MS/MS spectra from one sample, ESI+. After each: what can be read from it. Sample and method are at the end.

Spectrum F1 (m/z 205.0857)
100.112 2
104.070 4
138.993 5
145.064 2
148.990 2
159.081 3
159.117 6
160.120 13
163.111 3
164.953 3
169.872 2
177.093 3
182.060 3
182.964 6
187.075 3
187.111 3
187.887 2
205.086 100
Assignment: Ion formula C12H13O3+; adduct and structure open. A better scan would help confirm this. Observed at 3.7 min.

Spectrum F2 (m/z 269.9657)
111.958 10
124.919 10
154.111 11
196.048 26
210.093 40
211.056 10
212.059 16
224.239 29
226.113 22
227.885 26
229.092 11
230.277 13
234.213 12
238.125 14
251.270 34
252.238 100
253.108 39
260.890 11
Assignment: Reads as inorganic or metal-containing ion. A better scan would help confirm this. Observed at 3.6 min.

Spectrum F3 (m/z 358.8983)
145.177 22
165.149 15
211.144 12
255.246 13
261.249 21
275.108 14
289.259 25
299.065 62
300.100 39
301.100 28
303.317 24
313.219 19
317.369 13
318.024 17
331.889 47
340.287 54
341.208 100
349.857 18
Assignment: Reads as inorganic or metal-containing ion. A better scan would help confirm this. Observed at 3.9 min.

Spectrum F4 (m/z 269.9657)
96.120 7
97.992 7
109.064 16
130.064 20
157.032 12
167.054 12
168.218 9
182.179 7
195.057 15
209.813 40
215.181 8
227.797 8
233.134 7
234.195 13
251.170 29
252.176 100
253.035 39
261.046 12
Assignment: Reads as inorganic or metal-containing ion. A better scan would help confirm this. Observed at 3.8 min.

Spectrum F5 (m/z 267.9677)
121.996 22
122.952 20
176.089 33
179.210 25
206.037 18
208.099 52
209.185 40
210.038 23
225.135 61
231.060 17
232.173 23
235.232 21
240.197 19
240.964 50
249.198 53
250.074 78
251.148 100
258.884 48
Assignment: Reads as inorganic or metal-containing ion. A better scan would help confirm this. Observed at 3.8 min.

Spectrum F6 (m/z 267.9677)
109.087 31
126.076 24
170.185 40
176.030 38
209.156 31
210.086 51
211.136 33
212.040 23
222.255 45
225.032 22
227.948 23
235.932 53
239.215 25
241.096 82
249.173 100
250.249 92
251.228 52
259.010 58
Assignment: Reads as inorganic or metal-containing ion. A better scan would help confirm this. Observed at 3.9 min.

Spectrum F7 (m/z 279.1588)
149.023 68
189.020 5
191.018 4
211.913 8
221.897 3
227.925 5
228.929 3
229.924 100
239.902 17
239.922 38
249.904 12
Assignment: Best ion formula, uncertain: C16H23O4+. Much of the strong signal is not assigned to this ion. Observed at 3.8 min.

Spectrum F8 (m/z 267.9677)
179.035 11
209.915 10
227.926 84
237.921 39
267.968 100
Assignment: Reads as inorganic or metal-containing ion. Observed at 3.8 min.

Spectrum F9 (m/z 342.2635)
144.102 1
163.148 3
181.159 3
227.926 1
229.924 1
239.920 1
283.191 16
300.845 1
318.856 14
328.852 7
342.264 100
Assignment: Best ion formula, uncertain: C19H36NO4+. Observed at 3.7 min.
Annotated peaks: 144.102 = C7H14NO2+; 163.148 = C12H19+; 181.159 = C12H21O+; 283.191 = C16H27O4+ (loss of C3H9N); 342.264 = precursor

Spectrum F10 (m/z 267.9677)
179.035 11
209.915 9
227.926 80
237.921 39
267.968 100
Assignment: Reads as inorganic or metal-containing ion. Observed at 3.9 min.

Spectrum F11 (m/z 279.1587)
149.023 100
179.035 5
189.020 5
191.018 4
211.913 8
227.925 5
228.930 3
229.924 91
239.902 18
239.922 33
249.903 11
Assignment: Tentatively Dibutyl phthalate, CCCCOC(=O)c1ccccc1C(=O)OCCCC or a related isomer (C16H22O4, [M+H]+). Much of the strong signal is not assigned to this ion. Observed at 4.1 min.

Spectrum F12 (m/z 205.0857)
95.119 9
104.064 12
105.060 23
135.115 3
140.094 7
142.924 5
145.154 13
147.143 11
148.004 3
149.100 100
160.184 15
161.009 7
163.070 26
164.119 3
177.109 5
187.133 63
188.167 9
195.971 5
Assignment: Best ion formula, uncertain: C12H13O3+. A better scan would help confirm this. Much of the strong signal is not assigned to this ion. Observed at 3.7 min.

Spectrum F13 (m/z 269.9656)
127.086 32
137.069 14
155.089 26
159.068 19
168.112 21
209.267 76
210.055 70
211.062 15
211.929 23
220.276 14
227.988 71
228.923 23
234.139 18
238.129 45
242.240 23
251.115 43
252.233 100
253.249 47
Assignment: Reads as inorganic or metal-containing ion. A better scan would help confirm this. Observed at 3.9 min.

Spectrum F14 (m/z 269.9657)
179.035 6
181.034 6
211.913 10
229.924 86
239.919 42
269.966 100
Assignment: Reads as inorganic or metal-containing ion. Observed at 3.8 min.

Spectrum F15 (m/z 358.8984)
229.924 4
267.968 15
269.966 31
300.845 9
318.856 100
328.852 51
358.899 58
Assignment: Reads as inorganic or metal-containing ion. Observed at 3.7 min.

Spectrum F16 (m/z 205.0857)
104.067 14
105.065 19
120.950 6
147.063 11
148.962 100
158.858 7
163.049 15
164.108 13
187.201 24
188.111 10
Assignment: Best ion formula, uncertain: C12H13O3+. A better scan would help confirm this. Much of the strong signal is not assigned to this ion. Observed at 4.2 min.

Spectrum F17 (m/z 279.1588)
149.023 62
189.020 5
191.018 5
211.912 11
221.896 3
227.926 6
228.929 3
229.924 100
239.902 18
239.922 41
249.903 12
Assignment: Best ion formula, uncertain: C16H23O4+. Much of the strong signal is not assigned to this ion. Observed at 3.7 min.

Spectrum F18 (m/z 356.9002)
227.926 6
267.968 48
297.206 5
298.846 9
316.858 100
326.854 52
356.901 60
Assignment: Reads as inorganic or metal-containing ion. Observed at 3.9 min.

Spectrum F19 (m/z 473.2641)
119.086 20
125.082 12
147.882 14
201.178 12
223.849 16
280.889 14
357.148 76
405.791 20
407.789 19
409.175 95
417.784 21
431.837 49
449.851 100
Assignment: Low-mass fragments fit 125.082 C5H9N4+, 119.086 C9H11+. Observed at 4.0 min.

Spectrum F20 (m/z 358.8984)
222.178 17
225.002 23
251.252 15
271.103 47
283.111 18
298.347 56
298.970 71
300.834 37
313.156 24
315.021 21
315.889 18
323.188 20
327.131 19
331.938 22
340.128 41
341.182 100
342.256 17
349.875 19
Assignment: Reads as inorganic or metal-containing ion. A better scan would help confirm this. Observed at 3.7 min.

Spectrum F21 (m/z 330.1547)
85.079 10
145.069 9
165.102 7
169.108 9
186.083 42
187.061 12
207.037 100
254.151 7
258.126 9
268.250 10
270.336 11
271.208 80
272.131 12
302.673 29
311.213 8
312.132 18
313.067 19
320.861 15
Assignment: Low-mass fragments fit 169.108 C7H13N4O+, 165.102 C9H13N2O+. Observed at 3.7 min.

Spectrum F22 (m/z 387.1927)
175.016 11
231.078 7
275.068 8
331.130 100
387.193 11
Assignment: Neutral losses: C4H8 to 331.130. Ranked ion formulas (unconfirmed): C19H32O6P+ (score 0.36, explains 100%). Observed at 4.2 min.

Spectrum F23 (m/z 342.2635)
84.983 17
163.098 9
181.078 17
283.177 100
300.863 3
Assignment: Best ion formula, uncertain: C19H36NO4+. A better scan would help confirm this. Observed at 3.8 min.

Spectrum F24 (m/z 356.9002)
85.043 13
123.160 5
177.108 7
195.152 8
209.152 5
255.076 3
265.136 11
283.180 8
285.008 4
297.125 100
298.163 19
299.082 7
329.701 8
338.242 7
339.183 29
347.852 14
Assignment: Reads as inorganic or metal-containing ion. A better scan would help confirm this. Observed at 4.0 min.

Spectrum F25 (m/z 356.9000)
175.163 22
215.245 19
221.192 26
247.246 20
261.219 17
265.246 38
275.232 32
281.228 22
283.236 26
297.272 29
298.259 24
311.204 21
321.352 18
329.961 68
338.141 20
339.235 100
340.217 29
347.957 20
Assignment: Reads as inorganic or metal-containing ion. A better scan would help confirm this. Observed at 3.6 min.

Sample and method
Organism: Homo sapiens
Instrument: LTQ Velos ETD
Run details: material: blood plasma; clinical group: undiagnosed disease network participant (proband or relative); method: LC-MS/MS lipidomics positive mode
Data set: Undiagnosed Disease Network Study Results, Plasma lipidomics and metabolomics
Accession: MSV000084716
